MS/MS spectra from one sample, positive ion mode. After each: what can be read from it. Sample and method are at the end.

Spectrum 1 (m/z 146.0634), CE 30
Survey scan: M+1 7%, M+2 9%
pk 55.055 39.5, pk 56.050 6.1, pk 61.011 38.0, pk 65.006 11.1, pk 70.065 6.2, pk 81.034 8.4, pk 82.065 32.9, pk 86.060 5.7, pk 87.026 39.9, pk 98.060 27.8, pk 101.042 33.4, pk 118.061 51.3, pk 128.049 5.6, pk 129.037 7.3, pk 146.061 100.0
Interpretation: Neutral losses: NH3 to 129.037, CH3NO to 101.042, CH4S to 98.060. Low-mass fragments fit 98.060 C5H8NO+, 86.060 C4H8NO+, 82.065 C5H8N+, 70.065 C4H8N+, 56.050 C3H6N+, 55.055 C4H7+. It comes off at 5.2 min.

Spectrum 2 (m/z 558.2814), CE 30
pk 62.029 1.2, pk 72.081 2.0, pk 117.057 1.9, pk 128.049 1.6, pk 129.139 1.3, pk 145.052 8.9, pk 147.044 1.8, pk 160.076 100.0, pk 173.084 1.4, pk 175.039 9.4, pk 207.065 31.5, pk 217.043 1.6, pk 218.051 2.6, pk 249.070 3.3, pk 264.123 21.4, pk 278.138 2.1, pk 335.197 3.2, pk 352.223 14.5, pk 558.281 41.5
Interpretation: Tentative formulas, best first: C29H40N3O8+ (score 0.58, explains 91%). The first would be C29H39N3O8 as [M+H]+. The spectrum may be mixed. It comes off at 5.3 min.

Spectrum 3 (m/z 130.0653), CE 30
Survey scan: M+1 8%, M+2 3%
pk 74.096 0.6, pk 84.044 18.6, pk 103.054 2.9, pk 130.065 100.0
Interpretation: Neutral losses: HCN to 103.054. Ion formula C9H8N+; adduct and structure open. A better scan would help confirm this. It comes off at 5.3 min.

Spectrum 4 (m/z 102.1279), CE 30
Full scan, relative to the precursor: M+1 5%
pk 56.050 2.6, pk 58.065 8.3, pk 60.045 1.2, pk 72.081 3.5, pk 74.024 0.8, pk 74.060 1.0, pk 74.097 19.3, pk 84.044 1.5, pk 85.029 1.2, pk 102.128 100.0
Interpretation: Neutral losses: C2H4 to 74.097. [M+H]+ of C6H15N; best candidate, uncertain: Triethylamine, CCN(CC)CC. It comes off at 5.4 min.
Ranked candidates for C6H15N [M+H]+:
Triethylamine, CCN(CC)CC, p=0.52
something else, p=0.48

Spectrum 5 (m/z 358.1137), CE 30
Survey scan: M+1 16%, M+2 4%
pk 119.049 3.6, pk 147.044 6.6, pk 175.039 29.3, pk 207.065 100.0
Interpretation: [M+NH4]+ of C15H16O9; best candidate, uncertain: Sinapoyl malate, COc1cc(C=CC(=O)OC(CC(=O)O)C(=O)O)cc(OC)c1O. Likely class: Cinnamic acids and derivatives. It comes off at 5.4 min.
Ranked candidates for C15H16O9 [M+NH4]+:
Sinapoyl malate, COc1cc(C=CC(=O)OC(CC(=O)O)C(=O)O)cc(OC)c1O, p=0.55
something else, p=0.45

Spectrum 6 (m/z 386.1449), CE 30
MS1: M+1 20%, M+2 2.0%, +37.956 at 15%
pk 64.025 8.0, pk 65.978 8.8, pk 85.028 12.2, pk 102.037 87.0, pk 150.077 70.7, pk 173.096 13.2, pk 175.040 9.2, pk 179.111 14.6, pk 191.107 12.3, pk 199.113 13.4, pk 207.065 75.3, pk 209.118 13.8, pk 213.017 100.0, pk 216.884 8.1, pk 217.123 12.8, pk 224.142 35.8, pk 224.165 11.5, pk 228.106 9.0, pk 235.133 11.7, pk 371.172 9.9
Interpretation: Ion formula C17H24NO9+; adduct and structure open. A better scan would help confirm this. It comes off at 5.4 min.

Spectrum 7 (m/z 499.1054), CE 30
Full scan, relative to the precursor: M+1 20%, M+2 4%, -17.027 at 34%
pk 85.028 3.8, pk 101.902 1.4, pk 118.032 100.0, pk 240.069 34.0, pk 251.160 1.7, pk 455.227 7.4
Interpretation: [M+NH4]+ of C17H23NO11S2; best candidate, uncertain: Glucomalcomiin, O=C(OCCCC(=NOS(=O)(=O)O)SC1OC(CO)C(O)C(O)C1O)c1ccccc1. It comes off at 5.4 min.
Ranked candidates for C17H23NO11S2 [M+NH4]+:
Glucomalcomiin, O=C(OCCCC(=NOS(=O)(=O)O)SC1OC(CO)C(O)C(O)C1O)c1ccccc1, p=0.64
O=C(OCCCC(SC1OC(CO)C(O)C(O)C1O)=[N+]([O-])S(=O)(=O)O)c1ccccc1, p=0.05
2-Benzoyloxy-1-methylethyl glucosinolate, CC(COC(=O)c1ccccc1)C(=NOS(=O)(=O)O)SC1OC(CO)C(O)C(O)C1O, p=0.04
O=C(OCCCC(=NOS(=O)(=O)O)SC1OC(O)C(O)C(O)C1CO)c1ccccc1, p=0.04
something else, p=0.23

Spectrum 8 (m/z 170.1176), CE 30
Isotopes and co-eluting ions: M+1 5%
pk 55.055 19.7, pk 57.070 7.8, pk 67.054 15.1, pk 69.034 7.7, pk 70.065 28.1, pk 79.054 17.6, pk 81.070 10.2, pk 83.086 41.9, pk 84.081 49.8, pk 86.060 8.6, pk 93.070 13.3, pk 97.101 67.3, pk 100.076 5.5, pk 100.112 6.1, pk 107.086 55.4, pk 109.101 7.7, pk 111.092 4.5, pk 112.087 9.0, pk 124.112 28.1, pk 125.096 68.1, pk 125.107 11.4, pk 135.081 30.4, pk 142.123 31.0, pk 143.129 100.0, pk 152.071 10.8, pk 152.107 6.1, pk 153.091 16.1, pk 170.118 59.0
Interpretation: Neutral losses: CO to 142.123, H2O + NH3 to 135.081, CH3NO to 125.096, CH2O2 to 124.112. Ion formula C9H16NO2+; adduct and structure open. It comes off at 5.4 min.

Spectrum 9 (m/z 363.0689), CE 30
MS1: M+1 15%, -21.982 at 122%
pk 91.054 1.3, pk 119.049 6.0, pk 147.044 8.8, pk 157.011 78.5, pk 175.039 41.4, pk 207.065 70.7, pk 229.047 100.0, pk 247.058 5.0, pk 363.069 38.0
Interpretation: Likely Sinapoyl malate, COc1cc(C=CC(=O)OC(CC(=O)O)C(=O)O)cc(OC)c1O (C15H16O9, [M+Na]+). Likely class: Cinnamic acids and derivatives. It comes off at 5.4 min.
Ranked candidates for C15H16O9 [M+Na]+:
Sinapoyl malate, COc1cc(C=CC(=O)OC(CC(=O)O)C(=O)O)cc(OC)c1O, p=0.83
something else, p=0.17

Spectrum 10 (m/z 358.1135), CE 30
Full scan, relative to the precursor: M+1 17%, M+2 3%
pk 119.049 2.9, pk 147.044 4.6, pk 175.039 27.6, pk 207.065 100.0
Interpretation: [M+NH4]+ of C15H16O9; best candidate, uncertain: Sinapoyl malate, COc1cc(C=CC(=O)OC(CC(=O)O)C(=O)O)cc(OC)c1O. Likely class: Cinnamic acids and derivatives. It comes off at 5.4 min.
Ranked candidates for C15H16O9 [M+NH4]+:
Sinapoyl malate, COc1cc(C=CC(=O)OC(CC(=O)O)C(=O)O)cc(OC)c1O, p=0.55
something else, p=0.45

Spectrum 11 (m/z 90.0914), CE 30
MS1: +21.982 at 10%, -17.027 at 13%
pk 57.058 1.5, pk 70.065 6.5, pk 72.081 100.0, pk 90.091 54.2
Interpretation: Neutral losses: H2O to 72.081. Likely Dimethylethanolamine, CN(C)CCO (C4H11NO, [M+H]+). Likely class: Organonitrogen compounds. It comes off at 5.4 min.
Ranked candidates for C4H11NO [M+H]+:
Dimethylethanolamine, CN(C)CCO, p=0.77
something else, p=0.23

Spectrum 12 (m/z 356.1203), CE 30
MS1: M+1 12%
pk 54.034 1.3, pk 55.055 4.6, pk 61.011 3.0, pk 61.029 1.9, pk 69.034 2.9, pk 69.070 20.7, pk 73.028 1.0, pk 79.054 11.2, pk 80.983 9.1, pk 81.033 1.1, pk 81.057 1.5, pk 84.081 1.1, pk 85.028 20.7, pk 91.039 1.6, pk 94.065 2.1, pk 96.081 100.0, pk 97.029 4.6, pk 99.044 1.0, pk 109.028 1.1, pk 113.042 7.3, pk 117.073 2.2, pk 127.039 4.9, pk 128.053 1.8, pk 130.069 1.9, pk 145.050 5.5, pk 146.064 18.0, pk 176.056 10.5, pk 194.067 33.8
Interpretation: Neutral losses: C6H10O5 to 194.067, C6H12O6 to 176.056. Likely 5-Methylthiopentyldesulfoglucosinolate, CSCCCCCC(=NO)SC1OC(CO)C(O)C(O)C1O (C13H25NO6S2, [M+H]+). It comes off at 5.5 min.
Ranked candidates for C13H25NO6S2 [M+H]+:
5-Methylthiopentyldesulfoglucosinolate, CSCCCCCC(=NO)SC1OC(CO)C(O)C(O)C1O, p=0.70
C[S+]([O-])CCCCCC(=N)SC1OC(CO)C(O)C(O)C1O, p=0.04
something else, p=0.26

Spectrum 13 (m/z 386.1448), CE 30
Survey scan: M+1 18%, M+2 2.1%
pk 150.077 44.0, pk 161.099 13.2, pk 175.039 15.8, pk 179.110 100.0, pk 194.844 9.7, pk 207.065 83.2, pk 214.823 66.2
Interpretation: Ion formula C17H24NO9+; adduct and structure open. A better scan would help confirm this. Some main peaks are unassigned, so the spectrum may be mixed. It comes off at 5.5 min.

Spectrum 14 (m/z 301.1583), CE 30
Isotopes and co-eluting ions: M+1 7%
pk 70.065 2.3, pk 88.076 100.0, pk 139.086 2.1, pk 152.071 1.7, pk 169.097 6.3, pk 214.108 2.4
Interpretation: Low-mass fragments fit 169.097 C8H13N2O2+, 88.076 C4H10NO+. Tentative formulas, best first: C14H25N2O3S+ (score 0.87, explains 91%). The first would be C14H24N2O3S as [M+H]+. It comes off at 5.5 min.

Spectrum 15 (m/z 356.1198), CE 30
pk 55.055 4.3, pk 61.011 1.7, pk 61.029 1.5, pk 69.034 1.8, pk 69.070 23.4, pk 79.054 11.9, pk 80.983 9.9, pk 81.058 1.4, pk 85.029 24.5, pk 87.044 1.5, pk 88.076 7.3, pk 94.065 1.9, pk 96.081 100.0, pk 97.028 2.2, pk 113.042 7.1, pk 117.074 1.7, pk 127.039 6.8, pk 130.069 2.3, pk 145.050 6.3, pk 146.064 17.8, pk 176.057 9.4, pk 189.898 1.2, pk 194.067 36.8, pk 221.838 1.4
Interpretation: Neutral losses: C6H10O5 to 194.067. Likely 5-Methylthiopentyldesulfoglucosinolate, CSCCCCCC(=NO)SC1OC(CO)C(O)C(O)C1O (C13H25NO6S2, [M+H]+). It comes off at 5.6 min.
Ranked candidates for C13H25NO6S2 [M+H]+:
5-Methylthiopentyldesulfoglucosinolate, CSCCCCCC(=NO)SC1OC(CO)C(O)C(O)C1O, p=0.70
C[S+]([O-])CCCCCC(=N)SC1OC(CO)C(O)C(O)C1O, p=0.04
something else, p=0.26

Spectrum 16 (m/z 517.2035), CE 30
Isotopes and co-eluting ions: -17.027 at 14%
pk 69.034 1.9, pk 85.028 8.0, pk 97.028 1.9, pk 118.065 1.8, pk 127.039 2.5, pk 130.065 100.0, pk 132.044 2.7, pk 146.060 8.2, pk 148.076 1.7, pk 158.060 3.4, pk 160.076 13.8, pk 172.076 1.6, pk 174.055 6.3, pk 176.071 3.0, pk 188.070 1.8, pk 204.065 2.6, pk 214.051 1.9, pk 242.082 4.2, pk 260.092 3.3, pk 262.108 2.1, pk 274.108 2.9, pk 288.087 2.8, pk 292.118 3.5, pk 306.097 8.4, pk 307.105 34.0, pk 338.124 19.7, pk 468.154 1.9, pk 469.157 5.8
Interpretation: [M+NH4]+ of C22H29NO12; a weak lead is O=C(O)Cc1cn(C2OC(CO)C(O)C(O)C2OC2OC(CO)C(O)C(O)C2O)c2ccccc12 or something close to it. It comes off at 5.6 min.

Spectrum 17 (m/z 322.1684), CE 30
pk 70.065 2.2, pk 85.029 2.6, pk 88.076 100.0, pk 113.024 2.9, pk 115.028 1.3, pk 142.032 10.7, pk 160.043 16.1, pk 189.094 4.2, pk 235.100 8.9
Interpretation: Low-mass fragments fit 88.076 C4H10NO+. Tentative formulas, best first: C14H28NO5S+ (score 0.87, explains 96%). The first would be C14H27NO5S as [M+H]+. It comes off at 5.6 min.

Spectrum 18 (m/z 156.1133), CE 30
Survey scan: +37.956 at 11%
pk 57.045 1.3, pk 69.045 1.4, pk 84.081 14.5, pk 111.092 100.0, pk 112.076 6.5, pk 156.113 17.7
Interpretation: Neutral losses: CH3NO to 111.092. C7H14N3O+; most likely C7H13N3O as [M+H]+. No structure assigned. Likely class: Carboxylic acids and derivatives. It comes off at 5.6 min.

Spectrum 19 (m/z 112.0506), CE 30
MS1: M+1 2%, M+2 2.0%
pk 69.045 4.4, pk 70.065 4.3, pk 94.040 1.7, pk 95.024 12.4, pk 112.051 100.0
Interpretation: Neutral losses: NH3 to 95.024, H2O to 94.040, HNCO to 69.045. Likely Cytosine, N=c1ccnc(O)[nH]1 (C4H5N3O, [M+H]+). Likely class: Diazines. It comes off at 5.6 min.
Ranked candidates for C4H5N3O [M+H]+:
Cytosine, N=c1ccnc(O)[nH]1, p=0.82
something else, p=0.18

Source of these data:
Species: Arabidopsis thaliana
Acquired on: Thermo Q Exactive HF hybrid Orbitrap
Material: plant tissue
Method: HILIC amide, positive mode
Title: Arabidopsis Nit1 knockout metabolomics
